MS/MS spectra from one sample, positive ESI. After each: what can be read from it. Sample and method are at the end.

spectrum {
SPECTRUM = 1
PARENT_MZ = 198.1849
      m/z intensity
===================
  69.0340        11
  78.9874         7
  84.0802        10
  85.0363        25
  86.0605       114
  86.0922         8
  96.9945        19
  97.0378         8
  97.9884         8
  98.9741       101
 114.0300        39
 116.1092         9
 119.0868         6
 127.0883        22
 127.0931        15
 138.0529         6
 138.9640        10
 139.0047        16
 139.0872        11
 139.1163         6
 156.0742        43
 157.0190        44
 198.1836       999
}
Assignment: Low-mass fragments fit 86.0605 C4H8NO+, 84.0802 C5H10N+. Observed at 0.9 min.

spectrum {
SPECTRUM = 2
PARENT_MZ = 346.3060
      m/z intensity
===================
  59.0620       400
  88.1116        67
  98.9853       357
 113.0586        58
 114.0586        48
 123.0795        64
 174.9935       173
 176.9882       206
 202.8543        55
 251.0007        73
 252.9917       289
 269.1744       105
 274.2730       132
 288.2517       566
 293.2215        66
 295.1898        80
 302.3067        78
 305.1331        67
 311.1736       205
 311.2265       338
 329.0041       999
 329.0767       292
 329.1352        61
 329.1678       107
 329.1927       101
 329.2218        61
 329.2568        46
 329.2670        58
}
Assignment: Low-mass fragments fit 88.1116 C5H14N+, 59.0620 C2H7N2+. Observed at 0.9 min.

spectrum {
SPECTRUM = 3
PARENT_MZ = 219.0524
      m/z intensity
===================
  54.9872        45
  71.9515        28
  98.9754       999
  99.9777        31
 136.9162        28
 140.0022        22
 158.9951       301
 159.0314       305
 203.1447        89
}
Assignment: Reads as metal adduct ion. Observed at 0.9 min.

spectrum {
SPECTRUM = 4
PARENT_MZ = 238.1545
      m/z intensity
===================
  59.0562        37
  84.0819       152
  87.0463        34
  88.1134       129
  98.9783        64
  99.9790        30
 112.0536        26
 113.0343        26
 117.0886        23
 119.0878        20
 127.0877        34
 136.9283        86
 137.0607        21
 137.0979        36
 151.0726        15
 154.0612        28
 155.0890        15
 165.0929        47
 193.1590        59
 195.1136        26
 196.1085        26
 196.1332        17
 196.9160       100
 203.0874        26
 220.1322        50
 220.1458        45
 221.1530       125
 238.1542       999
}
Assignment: Mass differences fit C3H6 to 196.1085. Candidate ion formulas, none certain: C12H20N3O2+ (49% of fragment height). Under C12H20N3O2+: fragments: 220.1458 C12H18N3O+, 196.1332 C11H18NO2+, 196.1085 C9H14N3O2+, 195.1136 C10H15N2O2+, 154.0612 C6H8N3O2+, 137.0607 C8H9O2+, 127.0877 C6H11N2O+, 113.0343 C4H5N2O2+, 88.1134 C5H14N+, 84.0819 C5H10N+. Observed at 0.9 min.

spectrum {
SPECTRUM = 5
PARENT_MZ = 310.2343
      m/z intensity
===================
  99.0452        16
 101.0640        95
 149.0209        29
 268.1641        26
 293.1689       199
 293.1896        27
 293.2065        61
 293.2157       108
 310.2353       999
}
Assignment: Ion formula probably C16H33NNaO3+. Another ion of the same compound would help confirm this. Observed at 1.0 min.

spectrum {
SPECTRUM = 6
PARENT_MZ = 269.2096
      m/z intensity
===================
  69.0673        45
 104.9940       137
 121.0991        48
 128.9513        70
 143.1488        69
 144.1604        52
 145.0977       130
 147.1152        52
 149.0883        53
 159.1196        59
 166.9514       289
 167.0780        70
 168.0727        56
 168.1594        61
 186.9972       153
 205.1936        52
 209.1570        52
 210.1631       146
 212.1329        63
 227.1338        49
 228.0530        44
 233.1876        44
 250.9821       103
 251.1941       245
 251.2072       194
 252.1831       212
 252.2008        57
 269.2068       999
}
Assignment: Ion formula probably C14H30NaO3+. Another ion of the same compound would help confirm this. Observed at 1.4 min.

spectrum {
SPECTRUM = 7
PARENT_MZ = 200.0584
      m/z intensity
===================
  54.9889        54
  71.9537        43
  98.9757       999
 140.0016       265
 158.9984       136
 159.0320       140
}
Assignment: Likely calcium adduct ion: CaC7H14NO3+. Observed at 1.4 min.

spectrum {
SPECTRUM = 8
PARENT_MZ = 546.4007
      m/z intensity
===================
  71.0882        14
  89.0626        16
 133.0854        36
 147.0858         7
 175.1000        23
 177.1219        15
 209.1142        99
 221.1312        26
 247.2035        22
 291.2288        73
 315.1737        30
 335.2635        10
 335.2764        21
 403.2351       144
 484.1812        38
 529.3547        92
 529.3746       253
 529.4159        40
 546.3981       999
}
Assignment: C29H56NO8+; most likely C29H52O8 as [M+NH4]+. No structure assigned. This scan alone may not settle the call. Observed at 1.5 min.
Chance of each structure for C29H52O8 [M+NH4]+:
- CCCCCCC(C)(C)c1ccc(OCCOCCOCCOCCOCCOCCOCCO)cc1 (28%)
- CCCCCCCCCc1ccc(OCCOCCOCCOCCOCCOCCOCCO)cc1 (13%)
- CCC(C)CCC(CC)c1ccc(OCCOCCOCCOCCOCCOCCOCCO)cc1 (4%)
- CC(C)CCCCCCc1ccc(OCCOCCOCCOCCOCCOCCOCCO)cc1 (4%)
- something else (51%)
Fragment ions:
- 221.1312 C17H17+
- 247.2035 C17H27O+
- 291.2288 C19H31O2+
- 335.2764 C18H39O5+
- 403.2351 C20H35O8+
- 529.3746 C29H53O8+ (loss of NH3)
- 546.3981 precursor

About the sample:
Run details: run type: standard; method: positive mode QTOF; material: lipid standards
Data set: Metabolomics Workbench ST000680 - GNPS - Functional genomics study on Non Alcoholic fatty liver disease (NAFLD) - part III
Tags: Metabolomics Workbench, ST000680, MS analysis
